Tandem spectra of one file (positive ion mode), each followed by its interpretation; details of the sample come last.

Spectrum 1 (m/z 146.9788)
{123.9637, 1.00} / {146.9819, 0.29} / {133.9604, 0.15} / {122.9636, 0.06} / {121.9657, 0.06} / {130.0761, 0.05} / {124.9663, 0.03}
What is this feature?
Reads as inorganic or metal-containing ion. (p = 0.80). Observed at 610 s.

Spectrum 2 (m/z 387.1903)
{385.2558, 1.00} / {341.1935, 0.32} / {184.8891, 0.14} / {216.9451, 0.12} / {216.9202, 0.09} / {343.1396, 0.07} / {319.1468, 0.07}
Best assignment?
Ion formula probably C21H27N2O5+. A better scan would help confirm this. Observed at 614 s.

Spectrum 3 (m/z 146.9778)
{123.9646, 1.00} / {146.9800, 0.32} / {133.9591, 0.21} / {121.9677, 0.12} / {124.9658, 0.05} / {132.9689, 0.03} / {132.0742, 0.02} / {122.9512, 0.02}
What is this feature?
Reads as inorganic or metal-containing ion. (p = 0.80). Observed at 617 s.

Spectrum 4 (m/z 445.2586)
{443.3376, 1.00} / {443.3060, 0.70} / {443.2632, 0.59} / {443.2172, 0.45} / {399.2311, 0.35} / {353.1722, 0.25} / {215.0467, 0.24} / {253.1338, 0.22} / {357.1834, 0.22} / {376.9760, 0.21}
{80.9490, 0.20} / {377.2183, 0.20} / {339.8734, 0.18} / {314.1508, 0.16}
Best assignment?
Ion formula probably C27H33N4O2+. A better scan would help confirm this. Observed at 623 s.

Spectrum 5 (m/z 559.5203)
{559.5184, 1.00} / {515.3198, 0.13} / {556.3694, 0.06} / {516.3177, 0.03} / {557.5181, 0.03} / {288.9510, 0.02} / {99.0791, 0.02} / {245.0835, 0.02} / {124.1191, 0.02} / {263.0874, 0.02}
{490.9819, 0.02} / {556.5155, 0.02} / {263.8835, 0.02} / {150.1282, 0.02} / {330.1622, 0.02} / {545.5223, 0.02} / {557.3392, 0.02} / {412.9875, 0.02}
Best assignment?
Ion formula probably C34H68N2NaO2+. Another ion of the same compound would help confirm this. Observed at 625 s.

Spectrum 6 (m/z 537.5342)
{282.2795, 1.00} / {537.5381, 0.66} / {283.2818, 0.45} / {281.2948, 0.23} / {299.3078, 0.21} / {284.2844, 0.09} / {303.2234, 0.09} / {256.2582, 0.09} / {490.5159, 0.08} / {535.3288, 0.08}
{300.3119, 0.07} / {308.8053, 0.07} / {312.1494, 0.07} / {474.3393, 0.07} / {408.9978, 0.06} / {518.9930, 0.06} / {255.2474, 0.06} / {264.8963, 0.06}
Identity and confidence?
Tentatively N-[2-(hexadecanoylamino)ethyl]hexadecanamide, CCCCCCCCCCCCCCCC(=O)NCCNC(=O)CCCCCCCCCCCCCCC or a related isomer (C34H68N2O2, [M+H]+). A better scan would help confirm this. (p = 0.59). Observed at 625 s.
Chance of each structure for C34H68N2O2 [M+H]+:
- N-[2-(hexadecanoylamino)ethyl]hexadecanamide, CCCCCCCCCCCCCCCC(=O)NCCNC(=O)CCCCCCCCCCCCCCC: 0.59
- none of these: 0.41

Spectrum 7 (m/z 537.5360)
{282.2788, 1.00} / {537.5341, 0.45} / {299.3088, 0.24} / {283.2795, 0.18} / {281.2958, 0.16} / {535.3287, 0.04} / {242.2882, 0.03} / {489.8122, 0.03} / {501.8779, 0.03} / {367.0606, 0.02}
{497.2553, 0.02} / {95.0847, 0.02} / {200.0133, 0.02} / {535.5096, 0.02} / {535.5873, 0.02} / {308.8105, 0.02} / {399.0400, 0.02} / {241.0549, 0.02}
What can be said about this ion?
Tentatively N-[2-(hexadecanoylamino)ethyl]hexadecanamide, CCCCCCCCCCCCCCCC(=O)NCCNC(=O)CCCCCCCCCCCCCCC or a related isomer (C34H68N2O2, [M+H]+). Likely class: Fatty Acyls. A better scan would help confirm this. (p = 0.59). Observed at 626 s.
Chance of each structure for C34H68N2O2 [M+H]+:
- N-[2-(hexadecanoylamino)ethyl]hexadecanamide, CCCCCCCCCCCCCCCC(=O)NCCNC(=O)CCCCCCCCCCCCCCC: 0.59
- none of these: 0.41

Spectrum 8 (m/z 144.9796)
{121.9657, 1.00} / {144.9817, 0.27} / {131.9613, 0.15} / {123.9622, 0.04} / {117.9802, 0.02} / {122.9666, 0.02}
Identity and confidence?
Reads as inorganic or metal-containing ion. A better scan would help confirm this. (p = 0.61). Observed at 626 s.

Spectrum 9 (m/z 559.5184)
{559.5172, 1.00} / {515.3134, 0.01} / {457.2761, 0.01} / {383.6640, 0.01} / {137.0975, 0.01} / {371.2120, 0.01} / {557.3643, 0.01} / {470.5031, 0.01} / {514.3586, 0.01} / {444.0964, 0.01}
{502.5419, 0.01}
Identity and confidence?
Ion formula probably C34H68N2NaO2+. Another ion of the same compound would help confirm this. Observed at 627 s.

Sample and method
Mass spectrometer: maXis
Study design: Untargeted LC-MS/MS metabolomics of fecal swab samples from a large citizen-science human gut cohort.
Run details: run type: blank
Study: AmericanGut3K dataset
Keywords: Fecal
